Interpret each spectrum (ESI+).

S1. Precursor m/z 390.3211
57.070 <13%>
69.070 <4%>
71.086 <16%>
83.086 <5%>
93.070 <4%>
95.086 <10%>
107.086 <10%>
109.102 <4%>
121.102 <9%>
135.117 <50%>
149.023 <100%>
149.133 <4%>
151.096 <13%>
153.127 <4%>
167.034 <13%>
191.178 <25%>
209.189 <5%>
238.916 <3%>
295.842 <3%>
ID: Ion C21H44NO5+, likely [M+NH4]+ of C21H40O5; structure open. RT 417 s.
Peaks: 57.070 C4H9+; 71.086 C5H11+; 83.086 C6H11+; 93.070 C7H9+; 95.086 C7H11+; 107.086 C8H11+; 121.102 C9H13+; 135.117 C10H15+; 149.133 C11H17+; 151.096 C6H15O4+; 191.178 C14H23+; 209.189 C14H25O+

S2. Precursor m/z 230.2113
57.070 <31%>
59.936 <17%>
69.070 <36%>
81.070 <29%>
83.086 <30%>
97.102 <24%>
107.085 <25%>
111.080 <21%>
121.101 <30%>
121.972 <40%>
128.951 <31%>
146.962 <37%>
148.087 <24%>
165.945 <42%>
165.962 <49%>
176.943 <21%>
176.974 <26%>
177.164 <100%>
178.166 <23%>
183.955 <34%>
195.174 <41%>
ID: Best ion formula, uncertain: C13H28NO2+. RT 342 s.
Peaks: 57.070 C4H9+; 69.070 C5H9+; 81.070 C6H9+; 83.086 C6H11+; 97.102 C7H13+; 107.085 C8H11+; 111.080 C7H11O+; 121.101 C9H13+; 177.164 C13H21+ loss of 2 H2O + NH3; 195.174 C13H23O+ loss of H2O + NH3

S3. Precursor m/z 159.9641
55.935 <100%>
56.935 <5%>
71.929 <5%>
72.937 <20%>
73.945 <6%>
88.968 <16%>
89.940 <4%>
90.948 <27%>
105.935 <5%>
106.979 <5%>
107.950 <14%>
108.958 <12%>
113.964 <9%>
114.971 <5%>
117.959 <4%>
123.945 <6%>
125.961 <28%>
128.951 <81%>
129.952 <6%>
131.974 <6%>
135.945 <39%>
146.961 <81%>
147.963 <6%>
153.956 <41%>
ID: Reads as inorganic or metal-containing ion. RT 325 s.

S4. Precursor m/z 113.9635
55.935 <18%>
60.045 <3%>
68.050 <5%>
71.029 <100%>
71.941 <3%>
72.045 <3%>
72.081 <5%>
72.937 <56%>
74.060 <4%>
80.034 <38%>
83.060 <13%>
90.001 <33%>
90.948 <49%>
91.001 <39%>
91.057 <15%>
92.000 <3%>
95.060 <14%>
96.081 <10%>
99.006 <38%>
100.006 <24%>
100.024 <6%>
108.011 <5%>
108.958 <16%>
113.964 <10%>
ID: No annotation. RT 343 s.

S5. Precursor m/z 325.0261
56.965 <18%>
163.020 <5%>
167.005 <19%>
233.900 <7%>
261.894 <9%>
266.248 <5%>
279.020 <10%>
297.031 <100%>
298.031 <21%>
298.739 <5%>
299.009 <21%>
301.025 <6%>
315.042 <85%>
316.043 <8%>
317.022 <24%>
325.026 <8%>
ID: Probably not a sample metabolite as such: calcium adduct ion, CaC9H17O8S+. RT 367 s.

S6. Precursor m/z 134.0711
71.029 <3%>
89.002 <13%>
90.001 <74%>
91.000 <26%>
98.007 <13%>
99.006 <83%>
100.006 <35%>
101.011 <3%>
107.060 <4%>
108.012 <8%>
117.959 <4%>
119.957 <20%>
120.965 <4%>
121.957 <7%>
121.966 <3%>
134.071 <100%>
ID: Ion formula C7H8N3+; adduct and structure open. This scan alone may not settle the call. Much of the strong signal is not assigned to this ion. RT 359 s.

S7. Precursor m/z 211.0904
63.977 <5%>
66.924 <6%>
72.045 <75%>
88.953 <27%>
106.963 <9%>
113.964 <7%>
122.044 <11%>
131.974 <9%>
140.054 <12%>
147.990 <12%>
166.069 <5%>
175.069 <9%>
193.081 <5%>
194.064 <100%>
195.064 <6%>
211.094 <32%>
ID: Neutral losses: NH3 to 194.064. Tentative formulas, best first: C10H15N2OS+ (37% of fragment height). RT 376 s.

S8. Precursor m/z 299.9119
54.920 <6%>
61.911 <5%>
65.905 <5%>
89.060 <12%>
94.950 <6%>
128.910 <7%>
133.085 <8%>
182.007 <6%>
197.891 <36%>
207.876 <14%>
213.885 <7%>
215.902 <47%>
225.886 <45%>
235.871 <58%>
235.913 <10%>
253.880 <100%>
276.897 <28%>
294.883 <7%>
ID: Reads as inorganic or metal-containing ion. RT 345 s.

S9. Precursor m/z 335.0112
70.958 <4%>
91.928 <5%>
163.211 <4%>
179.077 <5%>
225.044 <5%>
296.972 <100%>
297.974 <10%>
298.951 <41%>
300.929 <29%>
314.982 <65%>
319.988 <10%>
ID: Reads as inorganic or metal-containing ion. RT 367 s.

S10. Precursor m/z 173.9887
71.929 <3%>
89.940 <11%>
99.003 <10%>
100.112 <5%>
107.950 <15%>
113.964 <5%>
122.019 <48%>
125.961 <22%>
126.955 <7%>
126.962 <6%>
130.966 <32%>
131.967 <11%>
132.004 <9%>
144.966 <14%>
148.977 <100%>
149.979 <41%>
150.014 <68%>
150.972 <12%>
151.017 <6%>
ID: Reads as inorganic or metal-containing ion. RT 376 s.

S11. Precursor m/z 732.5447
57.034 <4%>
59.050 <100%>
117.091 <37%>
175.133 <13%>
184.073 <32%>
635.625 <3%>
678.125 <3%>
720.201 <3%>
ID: No confident match or formula. RT 433 s.

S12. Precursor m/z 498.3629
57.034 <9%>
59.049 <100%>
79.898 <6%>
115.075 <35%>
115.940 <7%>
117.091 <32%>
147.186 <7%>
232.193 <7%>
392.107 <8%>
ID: Ion C24H52NO9+, likely [M+NH4]+ of C24H48O9; structure open. Class: Organooxygen compounds. RT 364 s.
Peaks: 57.034 C3H5O+; 59.049 C3H7O+; 115.075 C6H11O2+; 117.091 C6H13O2+

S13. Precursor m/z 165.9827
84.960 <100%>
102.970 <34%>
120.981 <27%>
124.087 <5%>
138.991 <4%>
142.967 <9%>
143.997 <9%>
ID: Reads as inorganic or metal-containing ion. RT 368 s.

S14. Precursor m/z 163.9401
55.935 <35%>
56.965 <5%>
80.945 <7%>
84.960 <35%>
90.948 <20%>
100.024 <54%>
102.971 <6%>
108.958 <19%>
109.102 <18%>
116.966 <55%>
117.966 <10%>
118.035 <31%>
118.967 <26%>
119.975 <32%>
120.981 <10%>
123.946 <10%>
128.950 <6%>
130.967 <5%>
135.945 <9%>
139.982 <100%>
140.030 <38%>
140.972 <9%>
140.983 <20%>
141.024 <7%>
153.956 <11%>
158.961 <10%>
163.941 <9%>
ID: Reads as inorganic or metal-containing ion. RT 316 s.

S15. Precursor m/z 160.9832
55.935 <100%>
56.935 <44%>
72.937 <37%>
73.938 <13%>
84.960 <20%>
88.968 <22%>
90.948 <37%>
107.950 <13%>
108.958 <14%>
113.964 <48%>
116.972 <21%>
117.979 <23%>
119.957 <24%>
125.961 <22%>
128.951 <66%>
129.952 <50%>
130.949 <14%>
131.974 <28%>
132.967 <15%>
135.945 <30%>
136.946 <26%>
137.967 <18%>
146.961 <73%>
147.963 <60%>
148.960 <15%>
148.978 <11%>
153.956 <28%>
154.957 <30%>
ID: Reads as inorganic or metal-containing ion. RT 362 s.

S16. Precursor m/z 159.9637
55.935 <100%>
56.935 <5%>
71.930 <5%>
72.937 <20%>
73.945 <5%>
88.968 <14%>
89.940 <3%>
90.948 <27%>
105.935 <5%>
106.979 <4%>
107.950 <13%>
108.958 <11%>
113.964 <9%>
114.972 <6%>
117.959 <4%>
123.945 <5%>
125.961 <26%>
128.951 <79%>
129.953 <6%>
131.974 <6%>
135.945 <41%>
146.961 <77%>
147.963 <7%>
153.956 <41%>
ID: Reads as inorganic or metal-containing ion. RT 357 s.

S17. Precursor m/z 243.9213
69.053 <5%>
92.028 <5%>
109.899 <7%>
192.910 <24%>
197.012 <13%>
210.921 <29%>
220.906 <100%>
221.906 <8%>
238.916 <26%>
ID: Reads as inorganic or metal-containing ion. RT 283 s.

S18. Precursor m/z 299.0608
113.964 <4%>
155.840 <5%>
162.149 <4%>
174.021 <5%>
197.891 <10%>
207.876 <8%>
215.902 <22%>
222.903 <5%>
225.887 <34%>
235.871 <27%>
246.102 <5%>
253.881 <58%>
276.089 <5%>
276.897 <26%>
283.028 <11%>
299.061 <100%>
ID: Reads as inorganic or metal-containing ion. RT 361 s.

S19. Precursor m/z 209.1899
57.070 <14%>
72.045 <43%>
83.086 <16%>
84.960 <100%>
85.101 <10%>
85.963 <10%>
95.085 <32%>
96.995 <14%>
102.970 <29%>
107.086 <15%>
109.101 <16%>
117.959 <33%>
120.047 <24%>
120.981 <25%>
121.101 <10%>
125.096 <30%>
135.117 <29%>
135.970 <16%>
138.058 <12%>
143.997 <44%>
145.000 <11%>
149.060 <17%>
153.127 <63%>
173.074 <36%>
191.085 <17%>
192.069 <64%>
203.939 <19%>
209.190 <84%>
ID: Ion formula C14H25O+; adduct and structure open. Much of the strong signal is not assigned to this ion. RT 403 s.

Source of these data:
Organism or sample type: Homo sapiens
MS platform: Q Exactive
Run details: method: Luna 1.6 um C18 PS; material: serum (NIST SRM 1950); extract: 80% ethanol; dose: dilution factor 125
Project: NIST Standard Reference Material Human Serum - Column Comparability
